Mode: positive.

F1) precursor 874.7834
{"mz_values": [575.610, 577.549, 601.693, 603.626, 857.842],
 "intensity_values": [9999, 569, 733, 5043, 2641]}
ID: Best ion formula, uncertain: C55H104NO6+. A better scan would help confirm this. Eluted at 27.7 min.

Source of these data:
Acquired on: LTQ Velos ETD
Study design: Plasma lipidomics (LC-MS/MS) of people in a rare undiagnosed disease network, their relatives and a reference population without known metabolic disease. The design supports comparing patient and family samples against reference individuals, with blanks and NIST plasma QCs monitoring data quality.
Method: LC-MS/MS lipidomics positive mode
Run type: pooled QC
Dataset: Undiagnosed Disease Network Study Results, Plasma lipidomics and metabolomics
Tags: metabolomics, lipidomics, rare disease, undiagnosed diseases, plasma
